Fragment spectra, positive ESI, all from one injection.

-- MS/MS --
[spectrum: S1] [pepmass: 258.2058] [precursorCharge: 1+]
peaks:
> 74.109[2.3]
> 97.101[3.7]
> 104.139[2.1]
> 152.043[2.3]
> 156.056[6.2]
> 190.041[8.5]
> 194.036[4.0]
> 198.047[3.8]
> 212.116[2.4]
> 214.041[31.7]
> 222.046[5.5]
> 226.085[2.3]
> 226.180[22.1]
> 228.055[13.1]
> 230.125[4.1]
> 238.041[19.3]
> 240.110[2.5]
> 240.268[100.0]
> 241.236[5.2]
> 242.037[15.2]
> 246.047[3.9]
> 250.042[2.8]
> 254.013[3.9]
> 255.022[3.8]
Neutral losses: CH4O to 226.180. Composition C14H28NO3+; not identified further. A better scan would help confirm this. It comes off at 7.9 min.

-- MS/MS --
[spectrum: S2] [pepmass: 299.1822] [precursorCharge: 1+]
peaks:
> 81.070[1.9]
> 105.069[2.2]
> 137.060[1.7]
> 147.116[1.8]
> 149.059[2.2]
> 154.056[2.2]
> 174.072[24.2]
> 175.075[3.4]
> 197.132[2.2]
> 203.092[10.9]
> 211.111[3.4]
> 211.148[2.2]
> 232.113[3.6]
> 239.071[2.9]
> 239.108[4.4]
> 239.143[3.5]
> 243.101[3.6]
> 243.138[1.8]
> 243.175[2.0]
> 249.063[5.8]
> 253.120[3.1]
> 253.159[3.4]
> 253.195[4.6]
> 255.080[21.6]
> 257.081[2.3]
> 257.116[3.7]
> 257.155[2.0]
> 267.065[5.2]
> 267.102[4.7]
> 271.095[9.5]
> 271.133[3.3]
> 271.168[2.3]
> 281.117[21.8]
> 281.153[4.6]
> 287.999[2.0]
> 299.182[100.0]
Low-mass fragments fit 147.116 C11H15+, 105.069 C8H9+, 81.070 C6H9+. Formula: undetermined. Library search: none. It comes off at 8.0 min.

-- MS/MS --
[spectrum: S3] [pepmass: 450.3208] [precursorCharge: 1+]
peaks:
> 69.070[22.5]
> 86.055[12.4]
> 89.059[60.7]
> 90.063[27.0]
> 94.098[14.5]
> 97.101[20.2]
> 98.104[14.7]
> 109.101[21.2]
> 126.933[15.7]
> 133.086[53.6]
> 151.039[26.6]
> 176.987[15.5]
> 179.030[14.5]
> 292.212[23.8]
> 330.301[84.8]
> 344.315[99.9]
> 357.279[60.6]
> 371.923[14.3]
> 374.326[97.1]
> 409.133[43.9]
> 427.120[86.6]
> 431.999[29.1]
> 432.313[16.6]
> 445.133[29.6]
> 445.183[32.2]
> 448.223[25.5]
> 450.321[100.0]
Fragment formulas: 292.212 C14H30NO5+, 151.039 C8H7O3+, 69.070 C5H9+. Tentative composition C26H44NO5+. It comes off at 8.0 min.

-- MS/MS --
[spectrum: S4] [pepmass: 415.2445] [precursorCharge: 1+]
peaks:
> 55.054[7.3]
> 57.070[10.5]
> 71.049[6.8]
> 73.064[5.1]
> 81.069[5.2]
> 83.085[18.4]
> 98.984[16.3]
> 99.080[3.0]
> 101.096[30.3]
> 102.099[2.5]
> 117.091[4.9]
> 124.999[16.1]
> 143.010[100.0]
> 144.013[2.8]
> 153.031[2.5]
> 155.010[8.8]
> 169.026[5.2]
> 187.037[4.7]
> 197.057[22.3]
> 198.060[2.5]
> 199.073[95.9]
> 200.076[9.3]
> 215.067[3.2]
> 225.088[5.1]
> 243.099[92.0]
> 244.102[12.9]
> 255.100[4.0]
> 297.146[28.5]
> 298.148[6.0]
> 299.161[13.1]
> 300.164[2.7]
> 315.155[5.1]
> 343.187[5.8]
Ion C18H40O8P+, likely [M+H]+ of C18H39O8P; structure open. Likely class: Organic phosphoric acids and derivatives. It comes off at 8.1 min.
Structure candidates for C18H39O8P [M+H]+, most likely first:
  bis(2-butoxyethyl) 2-(3-hydroxybutoxy)ethyl phosphate, CCCCOCCOP(=O)(OCCOCCCC)OCCOCCC(C)O, p=30%
  bis(2-butoxyethyl) 2-(2-hydroxybutoxy)ethyl phosphate, CCCCOCCOP(=O)(OCCOCCCC)OCCOCC(O)CC (in silico), p=6%
  bis(2-butoxyethyl) 2-(4-hydroxybutoxy)ethyl phosphate, CCCCOCCOP(=O)(OCCOCCCC)OCCOCCCCO, p=5%
  bis(2-butoxyethyl) 2-(1-hydroxybutoxy)ethyl phosphate, CCCCOCCOP(=O)(OCCOCCCC)OCCOC(O)CCC, p=5%
  something else, p=54%

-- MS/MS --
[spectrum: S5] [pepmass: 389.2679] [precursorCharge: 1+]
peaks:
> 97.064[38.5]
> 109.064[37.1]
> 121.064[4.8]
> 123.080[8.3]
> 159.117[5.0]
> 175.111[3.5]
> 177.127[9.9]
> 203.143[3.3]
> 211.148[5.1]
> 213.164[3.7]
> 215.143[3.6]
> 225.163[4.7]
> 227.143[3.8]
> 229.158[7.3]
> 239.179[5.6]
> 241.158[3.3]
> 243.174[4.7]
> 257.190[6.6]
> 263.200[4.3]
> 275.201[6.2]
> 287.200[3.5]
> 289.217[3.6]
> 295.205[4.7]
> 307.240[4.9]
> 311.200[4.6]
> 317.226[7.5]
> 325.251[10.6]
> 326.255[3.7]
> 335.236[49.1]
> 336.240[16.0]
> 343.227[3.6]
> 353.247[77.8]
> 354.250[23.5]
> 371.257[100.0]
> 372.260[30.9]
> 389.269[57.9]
Neutral losses: H2O to 371.257, 2 H2O to 353.247, 3 H2O to 335.236, CH2O2 + H2O to 325.251. Tentatively 12beta-Hydroxy-3-oxochol-4-en-24-oic Acid, CC(CCC(=O)O)C1CCC2C3CCC4=CC(=O)CCC4(C)C3CC(O)C12C or a related isomer (C24H36O4, [M+H]+). Likely class: Steroids and steroid derivatives. It comes off at 8.1 min.
Structure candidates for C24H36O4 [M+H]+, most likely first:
  12beta-Hydroxy-3-oxochol-4-en-24-oic Acid, CC(CCC(=O)O)C1CCC2C3CCC4=CC(=O)CCC4(C)C3CC(O)C12C, p=34%
  6beta-Hydroxy-3-oxochol-4-en-24-oic Acid, CC(CCC(=O)O)C1CCC2C3CC(O)C4=CC(=O)CCC4(C)C3CCC12C, p=5%
  something else, p=61%

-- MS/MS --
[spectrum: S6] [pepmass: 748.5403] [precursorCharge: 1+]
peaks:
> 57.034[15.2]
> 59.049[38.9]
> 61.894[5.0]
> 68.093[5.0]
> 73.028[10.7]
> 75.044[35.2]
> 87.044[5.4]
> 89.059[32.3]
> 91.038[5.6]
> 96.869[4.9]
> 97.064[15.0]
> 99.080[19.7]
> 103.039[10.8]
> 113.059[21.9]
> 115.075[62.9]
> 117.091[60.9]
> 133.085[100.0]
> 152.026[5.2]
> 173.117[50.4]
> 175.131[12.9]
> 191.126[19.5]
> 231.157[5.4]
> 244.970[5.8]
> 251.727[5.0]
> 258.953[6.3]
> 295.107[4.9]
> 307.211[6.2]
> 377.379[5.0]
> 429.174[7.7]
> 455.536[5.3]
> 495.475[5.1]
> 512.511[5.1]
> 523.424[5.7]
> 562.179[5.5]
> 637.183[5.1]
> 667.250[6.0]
Fragments: 133.085 C6H13O3+, 117.091 C6H13O2+, 115.075 C6H11O2+. Ion C36H78NO14+, likely [M+NH4]+ of C36H74O14; structure open. It comes off at 8.1 min.
Structure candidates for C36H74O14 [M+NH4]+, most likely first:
  CC(O)COC(C)COC(C)COC(C)COC(C)COC(C)COC(C)COC(C)COC(C)COC(C)COC(C)COCC(O)CO (in silico), p=4%
  OCCCOCCCOCCCOCCCOCC(COCCCOCCCOCCCOCCCO)OCCCOCCCOCCCO, p=3%
  CC(O)COC(C)COC(C)COC(C)COC(C)COC(C)COC(C)COC(C)COC(C)COC(C)COC(C)COC(CO)CO (in silico), p=3%
  something else, p=90%

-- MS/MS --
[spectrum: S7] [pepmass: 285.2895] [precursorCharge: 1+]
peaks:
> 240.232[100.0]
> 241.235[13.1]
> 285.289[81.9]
Neutral losses: C2H7N to 240.232. Ion C17H37N2O+, likely [M+H]+ of C17H36N2O; structure open. It comes off at 8.2 min.
Structure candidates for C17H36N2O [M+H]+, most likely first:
  N-[3-(Dimethylamino)propyl]dodecanamide, CCCCCCCCCCCC(=O)NCCCN(C)C, p=40%
  N-[2-(dimethylamino)ethyl]tridecanamide, CCCCCCCCCCCCC(=O)NCCN(C)C, p=6%
  N-[3-(ethylamino)propyl]dodecanamide, CCCCCCCCCCCC(=O)NCCCNCC, p=5%
  something else, p=49%

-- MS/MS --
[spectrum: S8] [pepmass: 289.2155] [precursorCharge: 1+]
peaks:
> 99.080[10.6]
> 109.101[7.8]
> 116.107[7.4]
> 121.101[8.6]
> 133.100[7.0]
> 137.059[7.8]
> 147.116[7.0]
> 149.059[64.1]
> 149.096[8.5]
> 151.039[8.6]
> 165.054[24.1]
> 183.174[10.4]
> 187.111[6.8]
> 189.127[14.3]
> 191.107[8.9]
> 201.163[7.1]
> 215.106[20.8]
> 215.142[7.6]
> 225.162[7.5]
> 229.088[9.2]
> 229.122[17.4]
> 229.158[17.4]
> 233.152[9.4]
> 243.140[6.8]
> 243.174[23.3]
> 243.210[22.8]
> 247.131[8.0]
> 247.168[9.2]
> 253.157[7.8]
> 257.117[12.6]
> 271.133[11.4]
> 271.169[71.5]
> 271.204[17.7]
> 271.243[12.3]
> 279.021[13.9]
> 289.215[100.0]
Neutral losses: H2O to 271.204, CH2O2 to 243.210, C2H6O to 243.174, C4H8 to 233.152. Tentative composition C19H29O2+. It comes off at 8.2 min.

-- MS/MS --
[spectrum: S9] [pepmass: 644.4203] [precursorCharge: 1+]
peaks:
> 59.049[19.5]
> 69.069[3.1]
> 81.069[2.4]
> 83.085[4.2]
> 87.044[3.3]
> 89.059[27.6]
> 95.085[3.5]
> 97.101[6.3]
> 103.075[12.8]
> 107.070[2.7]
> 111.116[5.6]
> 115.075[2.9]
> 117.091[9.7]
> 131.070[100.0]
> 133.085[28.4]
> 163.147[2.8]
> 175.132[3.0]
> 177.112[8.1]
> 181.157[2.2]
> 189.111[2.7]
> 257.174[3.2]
Assigned ions: 133.085 C6H13O3+, 131.070 C6H11O3+, 117.091 C6H13O2+, 103.075 C5H11O2+, 89.059 C4H9O2+, 59.049 C3H7O+. Ion C30H62NO13+, likely [M+NH4]+ of C30H58O13; structure open. It comes off at 8.3 min.

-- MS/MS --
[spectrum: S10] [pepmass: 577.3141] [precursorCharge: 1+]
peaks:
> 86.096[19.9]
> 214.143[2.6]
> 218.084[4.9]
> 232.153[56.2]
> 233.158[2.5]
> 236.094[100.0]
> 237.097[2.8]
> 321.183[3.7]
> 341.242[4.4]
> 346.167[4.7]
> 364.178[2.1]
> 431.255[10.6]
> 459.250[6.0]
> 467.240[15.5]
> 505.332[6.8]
Neutral losses: C6H10O4 to 431.255. Low-mass fragments fit 86.096 C5H12N+. Ranked ion formulas (unconfirmed): C27H49N2O9S+ (score 0.18, explains 90%). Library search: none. It comes off at 8.3 min.

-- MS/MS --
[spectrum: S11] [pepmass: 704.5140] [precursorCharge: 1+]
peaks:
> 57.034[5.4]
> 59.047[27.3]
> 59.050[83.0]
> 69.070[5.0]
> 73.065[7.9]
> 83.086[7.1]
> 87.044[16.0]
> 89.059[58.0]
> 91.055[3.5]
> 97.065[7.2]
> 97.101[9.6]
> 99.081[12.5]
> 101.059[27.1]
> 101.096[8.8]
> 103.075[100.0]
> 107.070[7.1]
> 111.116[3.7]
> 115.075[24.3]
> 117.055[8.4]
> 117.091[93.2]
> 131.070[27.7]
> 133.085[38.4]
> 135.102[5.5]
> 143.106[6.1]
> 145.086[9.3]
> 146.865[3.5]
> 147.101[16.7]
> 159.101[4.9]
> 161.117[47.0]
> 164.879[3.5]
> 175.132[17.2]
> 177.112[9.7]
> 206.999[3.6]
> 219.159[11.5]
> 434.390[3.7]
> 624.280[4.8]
Peaks explained: 161.117 C8H17O3+, 133.085 C6H13O3+, 117.091 C6H13O2+, 103.075 C5H11O2+, 89.059 C4H9O2+, 59.050 C3H7O+. Tentative composition C34H74NO13+. Likely class: Organooxygen compounds. It comes off at 8.3 min.

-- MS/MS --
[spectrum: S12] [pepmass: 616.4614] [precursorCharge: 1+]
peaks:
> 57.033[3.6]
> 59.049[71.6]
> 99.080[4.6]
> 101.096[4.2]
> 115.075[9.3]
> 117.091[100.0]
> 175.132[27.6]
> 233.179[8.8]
Likely PPG (10), CC(O)COC(C)COC(C)COC(C)COC(C)COC(C)COC(C)COC(C)COC(C)COC(C)CO (C30H62O11, [M+NH4]+). Likely class: Organooxygen compounds. It comes off at 8.3 min.
Structure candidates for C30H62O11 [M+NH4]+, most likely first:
  PPG (10), CC(O)COC(C)COC(C)COC(C)COC(C)COC(C)COC(C)COC(C)COC(C)COC(C)CO, p=81%
  CC(O)COC(C)COC(C)COC(C)COC(C)COCC(C)OCC(C)OCC(C)OCC(C)OCC(C)O, p=6%
  something else, p=13%

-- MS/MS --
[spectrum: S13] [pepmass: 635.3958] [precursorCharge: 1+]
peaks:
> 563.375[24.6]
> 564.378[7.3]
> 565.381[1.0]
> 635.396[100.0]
Ion C30H60NaO12+, likely [M+Na]+ of C30H60O12; structure open. Another ion of the same compound would help confirm this. It comes off at 8.3 min.

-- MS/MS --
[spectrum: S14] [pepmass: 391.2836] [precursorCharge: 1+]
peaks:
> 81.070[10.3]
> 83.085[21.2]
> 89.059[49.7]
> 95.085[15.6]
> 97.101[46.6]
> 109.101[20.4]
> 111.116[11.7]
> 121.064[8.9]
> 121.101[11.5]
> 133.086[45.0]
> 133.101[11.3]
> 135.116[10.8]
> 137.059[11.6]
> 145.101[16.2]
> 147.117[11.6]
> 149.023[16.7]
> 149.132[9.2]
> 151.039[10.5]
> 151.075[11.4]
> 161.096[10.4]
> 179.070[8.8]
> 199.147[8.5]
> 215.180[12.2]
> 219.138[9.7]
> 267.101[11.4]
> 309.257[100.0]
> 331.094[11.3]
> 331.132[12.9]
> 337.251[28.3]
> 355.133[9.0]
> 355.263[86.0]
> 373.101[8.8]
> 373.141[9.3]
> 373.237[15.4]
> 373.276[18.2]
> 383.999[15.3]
Neutral losses: 2 H2O to 355.263, 3 H2O to 337.251. Fragment formulas: 355.263 C24H35O2+, 309.257 C23H33+. Ion C24H39O4+, likely [M+H]+ of C24H38O4; structure open. Likely class: Steroids and steroid derivatives. It comes off at 8.4 min.
Structure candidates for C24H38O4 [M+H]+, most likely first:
  Apocholic acid, CC(CCC(=O)O)C1CCC2=C3CCC4CC(O)CCC4(C)C3CC(O)C21C, p=30%
  3beta-Hydroxy-11-oxo-5beta-cholan-24-oic Acid, CC(CCC(=O)O)C1CCC2C3CCC4CC(O)CCC4(C)C3C(=O)CC12C, p=12%
  CC(CCC(=O)O)C1CCC2C3CCC4CCCCC4(C)C3C(=O)C(O)C12C, p=6%
  7beta-Hydroxy-12-oxo-5beta-cholan-24-oic Acid, CC(CCC(=O)O)C1CCC2C3C(O)CC4CCCCC4(C)C3CC(=O)C12C, p=5%
  3a,7k-chenodeoxy-cholic-acid, CC(CCC(=O)O)C1CCC2C3C(=O)CC4CC(O)CCC4(C)C3CCC12C, p=5%
  something else, p=42%

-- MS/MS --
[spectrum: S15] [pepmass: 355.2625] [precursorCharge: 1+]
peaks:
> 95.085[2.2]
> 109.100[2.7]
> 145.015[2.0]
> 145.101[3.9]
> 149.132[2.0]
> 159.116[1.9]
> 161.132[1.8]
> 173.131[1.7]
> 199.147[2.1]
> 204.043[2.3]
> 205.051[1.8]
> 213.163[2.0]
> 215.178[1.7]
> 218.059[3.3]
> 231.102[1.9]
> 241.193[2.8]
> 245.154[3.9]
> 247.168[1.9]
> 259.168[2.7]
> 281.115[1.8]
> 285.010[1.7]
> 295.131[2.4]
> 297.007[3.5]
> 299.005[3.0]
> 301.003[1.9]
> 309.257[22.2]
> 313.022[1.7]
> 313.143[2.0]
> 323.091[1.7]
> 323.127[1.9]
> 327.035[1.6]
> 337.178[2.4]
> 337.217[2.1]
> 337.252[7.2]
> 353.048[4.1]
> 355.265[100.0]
Neutral losses: H2O to 337.252, CH2O2 to 309.257. Low-mass fragments fit 161.132 C12H17+, 149.132 C11H17+, 145.101 C11H13+, 95.085 C7H11+. Ranked ion formulas (unconfirmed): C24H35O2+ (score 0.89, explains 37%). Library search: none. It comes off at 8.4 min.

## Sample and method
Source given for the study: environmental samples
Instrument: LTQ Orbitrap Elite
Sample: material: sea spray aerosol on filter
Project: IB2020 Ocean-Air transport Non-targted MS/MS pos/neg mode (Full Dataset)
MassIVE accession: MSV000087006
